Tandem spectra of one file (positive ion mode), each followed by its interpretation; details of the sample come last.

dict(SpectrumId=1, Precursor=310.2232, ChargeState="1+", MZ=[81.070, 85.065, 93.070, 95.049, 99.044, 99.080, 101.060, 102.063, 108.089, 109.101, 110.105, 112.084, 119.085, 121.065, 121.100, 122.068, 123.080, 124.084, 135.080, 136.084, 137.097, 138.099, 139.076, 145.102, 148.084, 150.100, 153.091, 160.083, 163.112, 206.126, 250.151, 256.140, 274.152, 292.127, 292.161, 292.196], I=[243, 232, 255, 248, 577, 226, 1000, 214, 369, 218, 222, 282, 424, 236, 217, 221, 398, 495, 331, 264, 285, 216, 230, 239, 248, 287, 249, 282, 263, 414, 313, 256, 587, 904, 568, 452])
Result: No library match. No confident formula. Low-mass fragments fit 109.101 C8H13+, 101.060 C5H9O2+, 99.080 C6H11O+, 99.044 C5H7O2+, 93.070 C7H9+, 85.065 C5H9O+, 81.070 C6H9+. Retention 3.6 min.

dict(SpectrumId=2, Precursor=363.2152, ChargeState="1+", MZ=[81.070, 85.065, 93.070, 95.085, 99.080, 105.070, 107.085, 109.065, 109.101, 111.080, 119.085, 121.101, 123.080, 125.060, 125.096, 127.112, 133.101, 135.080, 135.117, 145.101, 147.117, 149.096, 151.112, 159.117, 161.132, 163.112, 173.133, 189.126, 201.163, 207.138, 211.149, 251.031, 265.140, 345.204, 345.242, 363.214], I=[76, 54, 96, 115, 75, 68, 131, 118, 93, 77, 92, 129, 77, 61, 170, 117, 122, 51, 95, 78, 60, 48, 95, 83, 55, 53, 64, 48, 46, 46, 56, 51, 68, 50, 87, 1000], assignment=["C6H9+", "C5H9O+", "C7H9+", "C7H11+", "C6H11O+", "C8H9+", "C8H11+", "C7H9O+", "C8H13+", "C7H11O+", "C9H11+", "C9H13+", "C8H11O+", "C7H9O2+", "C8H13O+", "C8H15O+", "C10H13+", "C9H11O+", "C10H15+", "C11H13+", "C11H15+", "C10H13O+", "C10H15O+", "C12H15+", "C12H17+", "C11H15O+", "C13H17+", "", "C15H21+", "C13H19O2+", "C16H19+", "", "C13H22NaO4+", "C19H30NaO4+", "", "C19H32NaO5+ precursor"])
Result: Best ion formula, uncertain: C19H32NaO5+. This ion alone may not settle the call. Retention 5.1 min.

dict(SpectrumId=3, Precursor=298.2011, ChargeState="1+", MZ=[81.070, 83.086, 91.054, 93.070, 95.086, 96.989, 99.080, 100.083, 108.089, 109.102, 110.105, 115.076, 121.065, 121.101, 122.104, 126.017, 149.096, 215.879, 257.099, 262.223, 280.202, 280.236], I=[150, 44, 56, 123, 155, 46, 95, 53, 48, 109, 110, 82, 398, 79, 59, 48, 1000, 45, 54, 61, 53, 176], assignment=["C6H9+", "C6H11+", "C7H7+", "C7H9+", "C7H11+", "", "C6H11O+", "", "", "C8H13+", "", "C6H11O2+", "C8H9O+", "C9H13+", "", "", "C10H13O+", "", "", "", "", ""])
Result: Best ion formula, uncertain: C16H28NO4+. Retention 5.2 min.

dict(SpectrumId=4, Precursor=195.1377, ChargeState="1+", MZ=[79.054, 81.070, 83.049, 85.028, 85.065, 91.054, 91.921, 93.070, 95.049, 95.085, 97.065, 101.060, 105.070, 107.085, 109.065, 109.101, 111.081, 117.070, 119.086, 121.029, 121.065, 121.101, 123.080, 131.086, 133.101, 135.081, 135.117, 137.096, 149.059, 149.096, 149.132, 151.112, 159.117, 167.070, 177.127, 195.138], I=[177, 713, 75, 79, 365, 110, 57, 434, 665, 264, 151, 252, 124, 430, 98, 91, 100, 71, 99, 72, 151, 287, 188, 156, 163, 107, 685, 133, 210, 123, 276, 157, 387, 1000, 318, 552], assignment=["C6H7+", "C6H9+", "C5H7O+", "C4H5O2+", "C5H9O+", "C7H7+", "", "C7H9+", "C6H7O+", "C7H11+", "C6H9O+", "C5H9O2+", "C8H9+", "C8H11+", "C7H9O+", "C8H13+", "C7H11O+", "C9H9+", "C9H11+", "", "C8H9O+", "C9H13+", "C8H11O+", "C10H11+", "C10H13+", "C9H11O+", "C10H15+", "C9H13O+", "", "C10H13O+", "C11H17+", "C10H15O+", "C12H15+", "", "C12H17O+", "C12H19O2+ precursor"])
Result: Composition C12H19O2+; not identified further. Retention 5.2 min.

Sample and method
Species named by the depositors: Homo sapiens
Mass spectrometer: Q Exactive
Run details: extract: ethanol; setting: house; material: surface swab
Data set: Homechem LCMS data
